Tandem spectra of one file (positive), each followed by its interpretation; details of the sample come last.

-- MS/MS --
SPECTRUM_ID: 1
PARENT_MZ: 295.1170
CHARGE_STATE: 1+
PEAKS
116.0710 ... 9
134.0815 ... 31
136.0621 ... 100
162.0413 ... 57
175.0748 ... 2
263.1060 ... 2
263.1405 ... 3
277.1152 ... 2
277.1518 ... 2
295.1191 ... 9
Ion formula probably C15H19O6+. A better scan would help confirm this. Some main peaks are unassigned, so the spectrum may be mixed. RT 167 s.

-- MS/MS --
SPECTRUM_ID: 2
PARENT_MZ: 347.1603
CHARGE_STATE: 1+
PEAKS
241.0974 ... 19 = C14H13N2O2+
242.1051 ... 6
255.1141 ... 5 = C15H15N2O2+ (loss of C3H8O3)
269.0926 ... 3
283.1075 ... 6 = C16H15N2O3+ (loss of C2H8O2)
287.1398 ... 4 = C16H19N2O3+ (loss of C2H4O2)
315.1341 ... 100 = C17H19N2O4+ (loss of CH4O)
329.1131 ... 7
329.1504 ... 3
347.1605 ... 47 = precursor
Tentatively COc1cc(-c2nc3c(n2O)C(=O)CC(C)(C)C3)cc(OC)c1OC or a related isomer (C18H22N2O5, [M+H]+). Estimated probability 0.52. RT 170 s.

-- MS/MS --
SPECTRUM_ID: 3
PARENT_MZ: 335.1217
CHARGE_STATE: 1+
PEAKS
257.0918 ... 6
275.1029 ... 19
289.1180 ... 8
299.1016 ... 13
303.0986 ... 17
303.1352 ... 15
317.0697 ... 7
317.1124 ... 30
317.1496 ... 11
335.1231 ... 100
Mass differences fit H2O to 317.1124, 2 H2O to 299.1016, CH2O2 to 289.1180. RT 167 s.

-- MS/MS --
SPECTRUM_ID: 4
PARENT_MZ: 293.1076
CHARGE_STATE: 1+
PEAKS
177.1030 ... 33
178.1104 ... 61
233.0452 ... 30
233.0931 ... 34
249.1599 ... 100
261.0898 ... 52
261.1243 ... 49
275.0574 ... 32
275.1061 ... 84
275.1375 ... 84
No annotation. RT 174 s.

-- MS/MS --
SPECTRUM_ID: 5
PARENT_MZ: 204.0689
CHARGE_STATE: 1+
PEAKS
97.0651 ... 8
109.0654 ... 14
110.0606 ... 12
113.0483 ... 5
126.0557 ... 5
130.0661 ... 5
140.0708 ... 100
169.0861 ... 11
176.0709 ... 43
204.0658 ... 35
Low-mass fragments fit 110.0606 C6H8NO+, 109.0654 C7H9O+, 97.0651 C6H9O+. RT 169 s.

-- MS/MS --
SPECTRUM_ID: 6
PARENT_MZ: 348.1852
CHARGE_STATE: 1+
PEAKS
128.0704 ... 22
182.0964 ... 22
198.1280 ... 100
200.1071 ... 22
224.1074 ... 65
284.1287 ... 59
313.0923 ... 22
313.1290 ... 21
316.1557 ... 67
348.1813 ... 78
Not annotated. RT 166 s.

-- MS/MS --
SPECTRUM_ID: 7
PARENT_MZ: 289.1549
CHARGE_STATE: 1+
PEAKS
140.0709 ... 9 = C7H10NO2+
141.0743 ... 10
163.0393 ... 19 = C9H7O3+
205.0721 ... 6
229.1343 ... 10 = C14H17N2O+ (loss of C2H4O2)
245.0448 ... 14
257.1287 ... 100 = C15H17N2O2+ (loss of CH4O)
271.0602 ... 9
271.1076 ... 11
289.1557 ... 34 = precursor
C16H21N2O3+; most likely C16H20N2O3 as [M+H]+. No structure assigned. Estimated probability 0.77. RT 168 s.
Structure candidates for C16H20N2O3 [M+H]+, most likely first: COC(=O)c1ccc(C)cc1C1=NC(C)(C(C)C)C(=O)N1: 28% | Rollipyrrole, C=CC1=C(C)C(=O)NC1(C=C1NC(=O)C(CC)=C1C)OC: 5% | Imazamethabenz methyl (meta), COC(=O)c1cc(C)ccc1C1=NC(C)(C(C)C)C(=O)N1: 4% | CCC1=C(C)C(=O)NC1=Cc1[nH]c(C)c(C(=O)OC)c1C: 4% | something else: 59%

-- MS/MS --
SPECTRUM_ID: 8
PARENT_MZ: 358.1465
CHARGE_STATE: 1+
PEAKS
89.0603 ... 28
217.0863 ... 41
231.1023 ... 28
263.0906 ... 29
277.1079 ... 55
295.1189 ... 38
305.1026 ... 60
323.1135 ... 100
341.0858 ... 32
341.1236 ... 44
Low-mass fragments fit 89.0603 C4H9O2+. Often a marker: 89.0603 (polyethylene glycol unit); isomers are possible. RT 175 s.

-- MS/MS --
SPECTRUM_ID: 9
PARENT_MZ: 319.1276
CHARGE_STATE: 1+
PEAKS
185.0722 ... 11 = C11H9N2O+
245.0928 ... 24 = C13H13N2O3+ (loss of C3H6O2)
259.1071 ... 11
270.1012 ... 9
273.1231 ... 7 = C15H17N2O3+ (loss of CH2O2)
275.1037 ... 8 = C14H15N2O4+ (loss of C2H4O)
287.1026 ... 33 = C15H15N2O4+ (loss of CH4O)
301.0809 ... 8
301.1183 ... 100 = C16H17N2O4+ (loss of H2O)
319.1293 ... 98 = precursor
Ion formula probably C16H19N2O5+. A better scan would help confirm this. Estimated probability 0.77. RT 171 s.

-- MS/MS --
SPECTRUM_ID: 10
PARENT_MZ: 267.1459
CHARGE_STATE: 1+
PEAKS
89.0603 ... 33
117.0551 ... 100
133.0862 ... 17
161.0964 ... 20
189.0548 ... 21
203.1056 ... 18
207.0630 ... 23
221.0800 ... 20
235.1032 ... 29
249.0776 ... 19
Low-mass fragments fit 117.0551 C5H9O3+, 89.0603 C4H9O2+. Often a marker: 89.0603 (polyethylene glycol unit); isomers are possible. RT 174 s.

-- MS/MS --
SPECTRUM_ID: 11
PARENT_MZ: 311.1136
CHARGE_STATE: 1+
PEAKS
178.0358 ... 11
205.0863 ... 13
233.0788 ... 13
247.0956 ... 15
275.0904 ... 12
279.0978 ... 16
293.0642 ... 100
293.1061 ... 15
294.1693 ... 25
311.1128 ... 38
Ion formula probably C15H19O7+. A better scan would help confirm this. RT 170 s.

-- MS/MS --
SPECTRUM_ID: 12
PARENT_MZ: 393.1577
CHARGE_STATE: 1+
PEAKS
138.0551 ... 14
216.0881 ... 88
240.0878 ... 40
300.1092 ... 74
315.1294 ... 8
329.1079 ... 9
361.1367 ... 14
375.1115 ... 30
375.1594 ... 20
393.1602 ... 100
No confident match or formula. RT 174 s.

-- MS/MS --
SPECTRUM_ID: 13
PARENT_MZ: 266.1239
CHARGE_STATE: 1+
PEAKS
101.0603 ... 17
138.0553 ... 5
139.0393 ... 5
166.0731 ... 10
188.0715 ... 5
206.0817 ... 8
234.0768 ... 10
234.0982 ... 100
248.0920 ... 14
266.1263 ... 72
C11H16N5O3+; most likely C11H15N5O3 as [M+H]+. No structure assigned. RT 176 s.

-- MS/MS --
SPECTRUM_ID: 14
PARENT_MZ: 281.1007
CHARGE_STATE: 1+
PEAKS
161.0603 ... 16 = C10H9O2+
175.0756 ... 22 = C11H11O2+
203.0694 ... 19
203.1064 ... 17
217.0855 ... 19
221.0800 ... 50
245.1172 ... 18
249.0857 ... 31
249.1247 ... 19
281.1032 ... 100 = precursor
Ion formula probably C14H17O6+. A better scan would help confirm this. Estimated probability 0.83. RT 172 s.

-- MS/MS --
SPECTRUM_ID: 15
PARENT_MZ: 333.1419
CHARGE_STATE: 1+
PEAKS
158.0602 ... 4 = C10H8NO+
192.1750 ... 11 = C13H22N+
241.0985 ... 7 = C14H13N2O2+ (loss of CH9NaO3)
255.1135 ... 5 = C15H15N2O2+ (loss of H7NaO3)
259.1082 ... 4 = C14H15N2O3+ (loss of CH7NaO2)
273.1230 ... 5 = C13H18N2NaO3+ (loss of C2H4O2)
301.1181 ... 10 = C14H18N2NaO4+ (loss of CH4O)
315.0977 ... 8
315.1340 ... 12 = C15H20N2NaO4+ (loss of H2O)
333.1440 ... 100 = precursor
Ion formula probably C15H22N2NaO5+. Estimated probability 0.60. RT 176 s.

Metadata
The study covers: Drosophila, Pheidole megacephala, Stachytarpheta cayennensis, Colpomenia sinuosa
Mass spectrometer: Q Exactive
Method: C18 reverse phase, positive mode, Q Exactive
Latitude and longitude as deposited: 21.64 N, 158.05 W
Material: seawater dissolved organic matter
Extract: methanol (100%)
Project: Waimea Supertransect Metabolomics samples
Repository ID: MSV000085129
